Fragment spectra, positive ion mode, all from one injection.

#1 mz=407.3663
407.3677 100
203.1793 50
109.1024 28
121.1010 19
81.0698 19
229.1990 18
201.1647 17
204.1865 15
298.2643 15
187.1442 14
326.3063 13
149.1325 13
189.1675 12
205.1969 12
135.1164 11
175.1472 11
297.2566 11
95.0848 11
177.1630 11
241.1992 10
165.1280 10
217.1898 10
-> Best ion formula, uncertain: C30H47+. Retention 517 s.

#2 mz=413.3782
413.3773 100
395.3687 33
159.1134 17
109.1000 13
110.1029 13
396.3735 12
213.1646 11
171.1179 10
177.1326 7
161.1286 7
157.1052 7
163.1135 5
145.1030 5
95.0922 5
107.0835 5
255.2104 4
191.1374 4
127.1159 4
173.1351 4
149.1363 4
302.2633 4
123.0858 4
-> Composition C29H49O+; not identified further. Retention 505 s.

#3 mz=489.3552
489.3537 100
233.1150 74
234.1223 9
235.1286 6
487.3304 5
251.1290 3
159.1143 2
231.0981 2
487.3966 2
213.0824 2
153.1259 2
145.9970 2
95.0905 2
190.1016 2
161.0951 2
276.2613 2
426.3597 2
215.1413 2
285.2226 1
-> Likely formula C28H50O5 ([M+Na]+, ion C28H50NaO5+). Retention 503 s.
Peaks: 235.1286 C12H20NaO3+ | 489.3537 C28H50NaO5+ (precursor)

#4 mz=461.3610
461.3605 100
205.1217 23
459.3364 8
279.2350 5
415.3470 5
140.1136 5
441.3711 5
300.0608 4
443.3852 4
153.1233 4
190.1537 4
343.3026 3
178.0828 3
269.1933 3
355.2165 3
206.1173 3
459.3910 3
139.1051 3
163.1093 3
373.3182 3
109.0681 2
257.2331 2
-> Best ion formula, uncertain: C29H49O4+. Retention 508 s.

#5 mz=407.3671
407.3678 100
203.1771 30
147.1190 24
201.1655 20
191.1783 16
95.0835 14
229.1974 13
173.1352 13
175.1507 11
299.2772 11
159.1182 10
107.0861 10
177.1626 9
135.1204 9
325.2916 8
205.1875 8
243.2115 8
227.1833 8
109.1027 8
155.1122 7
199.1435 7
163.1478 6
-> Composition C30H47+; not identified further. A better scan would help confirm this. Retention 516 s.

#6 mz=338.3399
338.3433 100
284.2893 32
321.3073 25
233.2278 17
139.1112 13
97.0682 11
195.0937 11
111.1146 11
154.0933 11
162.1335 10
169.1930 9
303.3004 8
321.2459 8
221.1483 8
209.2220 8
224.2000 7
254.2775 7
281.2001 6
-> Composition C22H44NO+; not identified further. A better scan would help confirm this. Retention 512 s.

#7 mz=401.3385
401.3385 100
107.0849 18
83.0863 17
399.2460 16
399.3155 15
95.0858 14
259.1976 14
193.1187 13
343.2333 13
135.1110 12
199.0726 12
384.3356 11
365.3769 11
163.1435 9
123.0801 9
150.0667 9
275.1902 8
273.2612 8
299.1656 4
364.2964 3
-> Composition C27H45O2+; not identified further. A better scan would help confirm this. Retention 515 s.

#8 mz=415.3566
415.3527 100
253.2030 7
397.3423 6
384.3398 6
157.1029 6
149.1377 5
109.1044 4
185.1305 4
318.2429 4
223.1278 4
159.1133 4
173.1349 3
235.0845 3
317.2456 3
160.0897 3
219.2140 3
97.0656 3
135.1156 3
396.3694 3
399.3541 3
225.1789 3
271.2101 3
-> Best ion formula, uncertain: C28H47O2+. Retention 502 s.

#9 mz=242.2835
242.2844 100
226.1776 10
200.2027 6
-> Best ion formula, uncertain: C16H36N+. Retention 510 s.

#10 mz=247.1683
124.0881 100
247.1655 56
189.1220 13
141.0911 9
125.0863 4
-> Best ion formula, uncertain: C12H19N6+. A better scan would help confirm this. Retention 506 s.

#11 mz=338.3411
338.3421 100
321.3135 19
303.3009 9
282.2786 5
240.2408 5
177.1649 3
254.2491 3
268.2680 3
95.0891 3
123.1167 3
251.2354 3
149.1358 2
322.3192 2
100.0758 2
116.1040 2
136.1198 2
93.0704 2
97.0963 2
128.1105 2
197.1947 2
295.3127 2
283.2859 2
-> Likely the lipid FA 22:1 amide (C22H43NO, [M+H]+). Retention 503 s.
Peaks: 93.0704 C7H9+ | 100.0758 C5H10NO+ | 123.1167 C9H15+ | 177.1649 C13H21+ loss of C9H23NO | 251.2354 C17H31O+ loss of C5H13N | 254.2491 C16H32NO+ loss of C6H12 | 282.2786 C18H36NO+ loss of C4H8 | 321.3135 C22H41O+ loss of NH3 | 338.3421 C22H44NO+ (precursor)

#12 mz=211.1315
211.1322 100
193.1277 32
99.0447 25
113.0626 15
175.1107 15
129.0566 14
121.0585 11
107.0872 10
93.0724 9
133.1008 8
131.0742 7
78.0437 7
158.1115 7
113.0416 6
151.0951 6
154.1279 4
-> Composition C12H19O3+; not identified further. A better scan would help confirm this. Retention 502 s.

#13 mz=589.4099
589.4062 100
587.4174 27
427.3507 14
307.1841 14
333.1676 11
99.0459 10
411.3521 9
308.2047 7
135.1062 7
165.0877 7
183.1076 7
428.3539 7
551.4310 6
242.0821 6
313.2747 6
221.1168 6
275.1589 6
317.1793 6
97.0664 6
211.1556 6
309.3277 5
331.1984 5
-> No confident formula. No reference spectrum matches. Retention 511 s.

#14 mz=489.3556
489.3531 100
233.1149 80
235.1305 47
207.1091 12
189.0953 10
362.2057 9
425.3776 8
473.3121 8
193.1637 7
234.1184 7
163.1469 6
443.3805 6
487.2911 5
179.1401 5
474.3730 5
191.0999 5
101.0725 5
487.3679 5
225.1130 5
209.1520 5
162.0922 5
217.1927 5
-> Best ion formula, uncertain: C30H49O5+. Retention 506 s.
Peaks: 163.1469 C12H19+ | 209.1520 C13H21O2+ | 225.1130 C12H17O4+ | 233.1149 C14H17O3+ | 489.3531 C30H49O5+ (precursor)

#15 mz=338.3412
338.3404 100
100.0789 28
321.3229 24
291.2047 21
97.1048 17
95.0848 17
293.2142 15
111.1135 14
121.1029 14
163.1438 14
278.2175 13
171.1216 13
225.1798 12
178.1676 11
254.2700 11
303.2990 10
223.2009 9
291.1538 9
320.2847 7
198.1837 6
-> Composition C22H44NO+; not identified further. A better scan would help confirm this. Retention 510 s.

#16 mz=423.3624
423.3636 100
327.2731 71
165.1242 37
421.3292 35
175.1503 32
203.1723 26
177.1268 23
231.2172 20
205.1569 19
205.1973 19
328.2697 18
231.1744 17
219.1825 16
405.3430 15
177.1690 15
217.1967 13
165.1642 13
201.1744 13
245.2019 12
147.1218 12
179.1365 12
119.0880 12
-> Best ion formula, uncertain: C30H47O+. A better scan would help confirm this. Much of the strong signal is not assigned to this ion. Retention 507 s.

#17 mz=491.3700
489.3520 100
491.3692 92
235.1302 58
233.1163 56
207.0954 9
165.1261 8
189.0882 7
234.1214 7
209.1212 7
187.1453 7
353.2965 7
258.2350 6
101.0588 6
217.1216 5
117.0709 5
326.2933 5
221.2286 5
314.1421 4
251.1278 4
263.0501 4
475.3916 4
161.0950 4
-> Best ion formula, uncertain: C30H51O5+. A better scan would help confirm this. Retention 502 s.

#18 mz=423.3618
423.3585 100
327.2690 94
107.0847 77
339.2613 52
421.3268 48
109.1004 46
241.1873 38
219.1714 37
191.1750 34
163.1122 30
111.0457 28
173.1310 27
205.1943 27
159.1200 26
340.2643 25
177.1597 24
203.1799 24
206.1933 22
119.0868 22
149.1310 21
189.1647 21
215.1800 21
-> Best ion formula, uncertain: C30H47O+. Retention 505 s.

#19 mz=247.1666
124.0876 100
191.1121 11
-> Best ion formula, uncertain: C12H19N6+. A better scan would help confirm this. Retention 514 s.
Peaks: 124.0876 C6H10N3+ loss of C6H9N3

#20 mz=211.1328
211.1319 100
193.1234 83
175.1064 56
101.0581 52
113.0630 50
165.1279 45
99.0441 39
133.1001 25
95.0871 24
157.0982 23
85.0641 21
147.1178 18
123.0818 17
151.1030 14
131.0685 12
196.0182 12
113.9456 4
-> Composition C12H19O3+; not identified further. A better scan would help confirm this. Retention 504 s.

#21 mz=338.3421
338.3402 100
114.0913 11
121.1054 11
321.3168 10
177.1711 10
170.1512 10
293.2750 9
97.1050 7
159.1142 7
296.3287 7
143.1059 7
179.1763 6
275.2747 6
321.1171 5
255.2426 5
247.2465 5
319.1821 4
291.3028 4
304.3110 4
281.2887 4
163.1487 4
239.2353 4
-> Best ion formula, uncertain: C22H44NO+. Retention 507 s.

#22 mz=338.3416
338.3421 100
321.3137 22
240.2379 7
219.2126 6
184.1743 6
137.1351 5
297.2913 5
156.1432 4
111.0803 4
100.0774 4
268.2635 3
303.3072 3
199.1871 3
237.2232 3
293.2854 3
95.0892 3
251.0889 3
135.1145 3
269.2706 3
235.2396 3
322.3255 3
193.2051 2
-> Likely formula C22H43NO ([M+H]+, ion C22H44NO+). Retention 506 s.

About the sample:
Mass spectrometer: maXis
Run type: blank
Project: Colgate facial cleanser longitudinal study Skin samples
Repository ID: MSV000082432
